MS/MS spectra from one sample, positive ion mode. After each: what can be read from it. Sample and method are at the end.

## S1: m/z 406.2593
311.1639 1000 = C20H23O3+ loss of C3H13NO2
201.1276 390 = C14H17O+
189.0911 375 = C12H13O2+
135.0806 260 = C9H11O+
329.1748 259 = C20H25O4+ loss of C3H11NO
389.1278 250
217.1226 240 = C14H17O2+ loss of C9H19NO3
163.0755 229 = C10H11O2+
371.1173 208
293.1535 196 = C20H21O2+ loss of C3H15NO3
379.1434 194
137.0600 191 = C8H9O2+
107.0857 175 = C8H11+
215.1069 163 = C14H15O2+ loss of C9H21NO3
Annotation: C23H36NO5+; most likely C23H32O5 as [M+NH4]+. No structure assigned. It comes off at 10.6 min.

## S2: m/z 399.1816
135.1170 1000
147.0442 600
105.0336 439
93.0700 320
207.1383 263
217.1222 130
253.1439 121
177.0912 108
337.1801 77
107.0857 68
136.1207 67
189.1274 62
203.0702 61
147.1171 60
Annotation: Tentative formulas, best first: C23H27O6+ (score 0.26, explains 97%). Fragments with one fitting formula: 147.1171 C11H15+, 135.1170 C10H15+, 107.0857 C8H11+, 93.0700 C7H9+. It comes off at 10.6 min.

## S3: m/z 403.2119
139.0391 1000 = C7H7O3+
83.0493 284 = C5H7O+
183.0654 234 = C9H11O4+
133.1013 158 = C10H13+
167.0704 89 = C9H11O3+
121.1013 86 = C9H13+
123.0805 84 = C8H11O+
119.0857 75 = C9H11+
141.0547 72 = C7H9O3+
93.0700 70 = C7H9+
105.0700 56 = C8H9+
235.0964 49 = C13H15O4+ loss of C10H16O2
149.0963 48 = C10H13O+
109.0649 46 = C7H9O+
Annotation: C23H31O6+; most likely C23H30O6 as [M+H]+. No structure assigned. Likely class: Pyrans. It comes off at 10.1 min.
Structure candidates, most likely first: COc1cc(=O)oc(C2(C)OC2C(C)=CC(C)=CC2(C)OC(C)C3(C)OC23)c1C as [M+H]+ (0.18); COc1cc(=O)oc(C(C)=CC(C)(O)C(O)C(C)=CC2(C)OC(C)C3(C)OC23)c1C as [M+H-H2O]+ (0.05); COc1cc(=O)oc(C(C)(O)C(O)C(C)=CC(C)=CC2(C)OC(C)C3(C)OC23)c1C as [M+H-H2O]+ (0.05); not listed (0.72)

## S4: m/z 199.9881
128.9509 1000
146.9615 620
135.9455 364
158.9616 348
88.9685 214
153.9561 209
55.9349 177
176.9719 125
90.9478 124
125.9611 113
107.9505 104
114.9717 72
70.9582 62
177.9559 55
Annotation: Likely inorganic or metal-containing ion. It comes off at 10.2 min.

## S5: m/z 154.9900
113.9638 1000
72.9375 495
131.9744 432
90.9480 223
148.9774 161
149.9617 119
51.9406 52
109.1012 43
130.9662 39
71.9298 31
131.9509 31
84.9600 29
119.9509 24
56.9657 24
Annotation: Likely inorganic or metal-containing ion. It comes off at 10.4 min.

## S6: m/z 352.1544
307.0962 1000 = C19H15O4+ loss of C2H7N
307.0144 168
325.0232 155
308.0994 103
289.0870 39
291.9887 29
237.0554 28
95.0855 12
305.9694 11
Annotation: Best ion formula, uncertain: C21H22NO4+. It comes off at 10.3 min.

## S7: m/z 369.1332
301.0705 1000 = C16H13O6+ loss of C5H8
69.0703 604 = C5H9+
285.0757 486 = C16H13O5+ loss of C5H8O
313.0703 281 = C17H13O6+ loss of C4H8
369.1338 215 = precursor
302.0739 93
153.0185 75 = C7H5O4+
286.0471 65
286.0792 45
269.0446 36
314.0739 30
241.0500 28
267.0648 20
70.0736 17
Annotation: Likely COc1c(O)cc(-c2coc3cc(O)cc(O)c3c2=O)cc1CC=C(C)C or a close isomer (C21H20O6, [M+H]+). It comes off at 10.1 min.
Structure candidates for C21H20O6 [M+H]+, most likely first: COc1c(O)cc(-c2coc3cc(O)cc(O)c3c2=O)cc1CC=C(C)C (0.13); 2'-Deoxypiscerythrone, COc1cc(-c2coc3cc(O)cc(O)c3c2=O)cc(CC=C(C)C)c1O (0.03); not listed (0.84)

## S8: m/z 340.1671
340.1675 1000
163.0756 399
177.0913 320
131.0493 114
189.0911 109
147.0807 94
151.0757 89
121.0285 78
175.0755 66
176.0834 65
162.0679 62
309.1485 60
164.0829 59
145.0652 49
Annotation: Tentative formulas, best first: C19H22N3O3+ (score 0.12, explains 100%). It comes off at 10.5 min.

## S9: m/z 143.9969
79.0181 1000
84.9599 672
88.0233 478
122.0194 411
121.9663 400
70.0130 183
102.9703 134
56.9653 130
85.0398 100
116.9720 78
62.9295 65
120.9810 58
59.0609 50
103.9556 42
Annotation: Fragments with one fitting formula: 79.0181 C5H3O+. It comes off at 10.0 min.

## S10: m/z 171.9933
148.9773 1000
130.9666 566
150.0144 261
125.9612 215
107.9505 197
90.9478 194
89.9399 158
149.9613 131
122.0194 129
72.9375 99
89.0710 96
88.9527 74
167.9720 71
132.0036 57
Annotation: Likely inorganic or metal-containing ion. It comes off at 10.6 min.

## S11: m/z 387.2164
151.0756 1000 = C9H11O2+
165.0550 259 = C9H9O3+
327.1570 203
340.1666 163 = C21H24O4+•
165.0914 141 = C10H13O2+
139.0394 118 = C7H7O3+
306.0541 114
328.1611 111
177.0912 105 = C11H13O2+
229.0854 100 = C14H13O3+ loss of C9H18O2
125.0962 94 = C8H13O+
203.0705 85 = C12H11O3+ loss of C11H20O2
59.0609 69
147.0804 69 = C10H11O+
Annotation: C23H31O5+; most likely C23H30O5 as [M+H]+. No structure assigned. It comes off at 10.6 min.

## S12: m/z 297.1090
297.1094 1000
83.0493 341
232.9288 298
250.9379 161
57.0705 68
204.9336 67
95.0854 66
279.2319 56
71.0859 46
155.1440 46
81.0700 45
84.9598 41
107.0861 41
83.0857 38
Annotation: Ion formula C16H18NaO4+; adduct and structure open. Another ion of the same compound would help confirm this. It comes off at 10.6 min.

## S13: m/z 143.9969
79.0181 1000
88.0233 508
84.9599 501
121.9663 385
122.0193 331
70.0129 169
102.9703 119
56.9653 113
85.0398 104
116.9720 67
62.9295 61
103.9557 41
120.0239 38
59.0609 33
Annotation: Fragments with one fitting formula: 79.0181 C5H3O+. It comes off at 10.4 min.

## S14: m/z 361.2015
135.0805 1000 = C9H11O+
311.1637 960 = C20H23O3+ loss of CH6O2
201.1275 790 = C14H17O+ loss of C7H12O4
189.0912 775 = C12H13O2+ loss of C9H16O3
147.0806 772 = C10H11O+
107.0856 687 = C8H11+
163.0756 587 = C10H11O2+ loss of C11H18O3
217.1225 528 = C14H17O2+ loss of C7H12O3
137.0599 507 = C8H9O2+
161.0963 428 = C11H13O+
215.1070 403 = C14H15O2+ loss of C7H14O3
119.0857 382 = C9H11+
293.1534 323 = C20H21O2+ loss of CH8O3
123.0442 312 = C7H7O2+
Annotation: C21H29O5+; most likely C21H28O5 as [M+H]+. No structure assigned. It comes off at 10.6 min.
Structure candidates for C21H28O5 [M+H]+, most likely first: COC1(CC(C)=CCCC(C)=CC2CC(C)=CC(=O)O2)C=C(C)C(=O)O1 (in silico) (0.08); COC1(CC=C(C)CCC=C(C)C2CC=C(C)C(=O)O2)OC(=O)C=C1C (in silico) (0.03); COC1(C=C(C)CCCC(C)=CCCC2=CC(=O)OC2)C=C(C)C(=O)O1 (in silico) (0.03); not listed (0.86)

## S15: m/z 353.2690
261.2212 1000 = C18H29O+ loss of C3H8O3
81.0701 679 = C6H9+
95.0856 664 = C7H11+
107.0856 470 = C8H11+
93.0700 469 = C7H9+
243.2108 458 = C18H27+ loss of C3H10O4
67.0546 450 = C5H7+
121.1013 434 = C9H13+
135.1169 420 = C10H15+
149.1327 377 = C11H17+
109.1014 323 = C8H13+
163.1482 310 = C12H19+ loss of C9H18O4
131.0857 263 = C10H11+
173.1326 240 = C13H17+ loss of C8H20O4
Annotation: A weak lead: MG 18:3, C21H36O4, [M+H]+. It comes off at 10.4 min.

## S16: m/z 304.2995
304.2996 1000 = precursor
287.1641 493
91.0544 480 = C7H7+
212.2376 273 = C14H30N+ loss of C7H8
58.0657 163 = C3H8N+
231.1020 28
233.1178 25
226.8944 20
213.2409 19
203.1079 14
230.1258 14
92.0577 14
135.0807 11
229.1230 11
Annotation: Likely Benzododecinium, CCCCCCCCCCCC[N+](C)(C)Cc1ccccc1 or a close isomer (C21H38N, [M]+). It comes off at 10.6 min.
Structure candidates for C21H38N [M]+, most likely first: Benzododecinium, CCCCCCCCCCCC[N+](C)(C)Cc1ccccc1 (0.86); not listed (0.14)

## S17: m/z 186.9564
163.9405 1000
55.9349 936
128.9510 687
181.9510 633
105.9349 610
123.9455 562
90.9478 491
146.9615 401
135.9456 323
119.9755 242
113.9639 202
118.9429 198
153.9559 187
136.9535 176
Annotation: Likely inorganic or metal-containing ion. It comes off at 10.1 min.

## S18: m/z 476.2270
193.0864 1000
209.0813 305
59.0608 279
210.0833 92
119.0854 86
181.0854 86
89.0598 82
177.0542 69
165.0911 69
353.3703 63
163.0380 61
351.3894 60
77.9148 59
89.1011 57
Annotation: Fragments with one fitting formula: 119.0854 C9H11+, 89.0598 C4H9O2+, 59.0608 C2H7N2+. It comes off at 10.4 min.

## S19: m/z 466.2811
151.0756 1000 = C9H11O2+
385.2017 762 = C23H29O5+ loss of C2H11NO2
181.0862 624 = C10H13O3+
370.1780 396 = C22H26O5+•
177.0911 221 = C11H13O2+
165.0910 155 = C10H13O2+
191.1069 153 = C12H15O2+
386.2042 143
354.1839 126 = C22H26O4+•
163.0758 125 = C10H11O2+
166.0628 104 = C9H10O3+•
193.0861 85 = C11H13O3+
167.0704 75 = C9H11O3+
207.1010 58 = C12H15O3+
Annotation: [M+NH4]+ of C25H36O7; best candidate, uncertain: COCC(Cc1ccc(OC)c(OC)c1)C(COC)Cc1cc(OC)c(OC)c(OC)c1. It comes off at 10.4 min.
Structure candidates for C25H36O7 [M+NH4]+, most likely first: COCC(Cc1ccc(OC)c(OC)c1)C(COC)Cc1cc(OC)c(OC)c(OC)c1 (0.66); not listed (0.34)

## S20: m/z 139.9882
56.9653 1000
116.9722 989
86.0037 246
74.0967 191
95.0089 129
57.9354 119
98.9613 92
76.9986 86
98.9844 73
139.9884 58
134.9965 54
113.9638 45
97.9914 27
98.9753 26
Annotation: Likely inorganic or metal-containing ion. It comes off at 10.5 min.

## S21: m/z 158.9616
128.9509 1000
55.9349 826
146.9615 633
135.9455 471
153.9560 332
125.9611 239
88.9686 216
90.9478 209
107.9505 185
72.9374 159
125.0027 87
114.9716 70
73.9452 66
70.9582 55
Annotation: Likely inorganic or metal-containing ion. It comes off at 10.5 min.

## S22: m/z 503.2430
151.0756 1000 = C9H11O2+
241.1224 857 = C16H17O2+
203.1068 803 = C13H15O2+
137.0598 700 = C8H9O2+
175.0756 240 = C11H11O2+
189.0911 233 = C12H13O2+
165.0912 218 = C10H13O2+
226.0993 134 = C15H14O2+•
365.1751 126 = C23H25O4+ loss of C8H10O2
171.0805 121 = C12H11O+
201.0912 95 = C13H13O2+
503.2428 92 = precursor
188.0831 91
313.1430 81 = C19H21O4+ loss of C12H14O2
Annotation: Best ion formula, uncertain: C31H35O6+. It comes off at 10.3 min.

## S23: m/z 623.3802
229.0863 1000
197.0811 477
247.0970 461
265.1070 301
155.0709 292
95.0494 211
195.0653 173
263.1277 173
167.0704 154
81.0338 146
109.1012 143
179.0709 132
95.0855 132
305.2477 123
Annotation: Tentative formulas, best first: C34H55O10+ (score 0.61, explains 100%). Top candidate: [M+H]+ of C34H54O10. Assuming C34H55O10+: peaks explained: 305.2477 C20H33O2+, 265.1070 C14H17O5+, 263.1277 C15H19O4+, 247.0970 C14H15O4+, 229.0863 C14H13O3+, 197.0811 C10H13O4+, 195.0653 C10H11O4+, 179.0709 C10H11O3+, 167.0704 C9H11O3+, 155.0709 C8H11O3+, 109.1012 C8H13+, 95.0855 C7H11+, 95.0494 C6H7O+, 81.0338 C5H5O+. It comes off at 10.0 min.

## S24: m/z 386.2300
86.0966 1000 = C5H12N+
386.2334 848 = precursor
135.0444 403 = C8H7O2+
165.0546 347 = C9H9O3+
229.0865 146 = C14H13O3+ loss of C9H19NO
95.0856 90 = C7H11+
139.0392 81 = C7H7O3+
125.0960 81 = C8H13O+
225.1272 80 = C16H17O+ loss of C7H15NO3
159.0802 75 = C11H11O+
255.1360 70
83.0493 63 = C5H7O+
301.1460 60
203.0704 60 = C12H11O3+ loss of C11H21NO
Annotation: Best ion formula, uncertain: C23H32NO4+. It comes off at 10.3 min.

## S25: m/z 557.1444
557.1449 1000 = precursor
542.1204 210 = C30H22O10+•
272.0684 153 = C15H12O5+•
484.0796 110 = C27H16O9+•
456.0839 70 = C26H16O8+•
428.0869 41
242.0575 36 = C14H10O4+•
270.0521 34 = C15H10O5+•
511.1027 29 = C29H19O9+ loss of C2H6O
524.1097 29 = C30H20O9+•
500.1121 27 = C28H20O9+•
485.0853 25
467.0792 22
543.1286 21 = C30H23O10+ loss of CH2
Annotation: Best ion formula, uncertain: C31H25O10+. It comes off at 10.1 min.
Structure candidates for C31H24O10 [M+H]+, most likely first: COc1cc(O)c2c(O)c3c(=O)cc(C)oc3cc2c1-c1c(OC)cc(OC)c2c(O)c3c(=O)cc(C)oc3cc12 (0.29); Aurasperone D, COc1cc(O)c2c(O)c3c(=O)cc(C)oc3c(-c3c(OC)cc4cc5oc(C)cc(=O)c5c(O)c4c3OC)c2c1 (0.04); COc1cc(OC)c2c(O)c3c(=O)cc(C)oc3cc2c1-c1c(OC)c2c(cc(O)c3c(O)cc(C)oc32)cc1=O (0.03); not listed (0.64)

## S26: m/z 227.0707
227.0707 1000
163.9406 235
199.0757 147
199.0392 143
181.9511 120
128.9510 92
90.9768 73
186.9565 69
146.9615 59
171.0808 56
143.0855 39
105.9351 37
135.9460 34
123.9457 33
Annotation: Best ion formula, uncertain: C14H11O3+. It comes off at 10.6 min.

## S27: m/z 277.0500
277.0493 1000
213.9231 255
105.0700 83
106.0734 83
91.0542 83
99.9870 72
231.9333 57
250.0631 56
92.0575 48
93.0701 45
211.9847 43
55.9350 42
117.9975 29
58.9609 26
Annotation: Likely inorganic or metal-containing ion. A better scan would help confirm this. It comes off at 10.2 min.

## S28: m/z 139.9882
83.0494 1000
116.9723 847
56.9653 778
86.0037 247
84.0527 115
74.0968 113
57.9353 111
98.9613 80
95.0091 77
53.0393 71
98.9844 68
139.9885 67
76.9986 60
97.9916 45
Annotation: Likely inorganic or metal-containing ion. It comes off at 10.0 min.

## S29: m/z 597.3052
337.2737 1000 = C21H37O3+
155.0105 383 = C3H8O5P+
81.0701 280 = C6H9+
95.0856 245 = C7H11+
67.0546 194 = C5H7+
98.9843 158 = H4O4P+
109.1013 138 = C8H13+
338.2767 136
121.1012 105 = C9H13+
69.0702 103 = C5H9+
263.2372 102 = C18H31O+
93.0699 99 = C7H9+
83.0857 84 = C6H11+
107.0857 81 = C8H11+
Annotation: A weak lead: LPI 18:2, C27H49O12P, [M+H]+. It comes off at 10.1 min.

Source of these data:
Mass spectrometer: Q-Exactive plus
Study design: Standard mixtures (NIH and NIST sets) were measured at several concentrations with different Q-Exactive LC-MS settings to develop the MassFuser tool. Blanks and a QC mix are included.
This injection: method: MS1 resolution 17K, TOP4; material: NIH standard mixture; dose: concentration level 1; run type: standard
Data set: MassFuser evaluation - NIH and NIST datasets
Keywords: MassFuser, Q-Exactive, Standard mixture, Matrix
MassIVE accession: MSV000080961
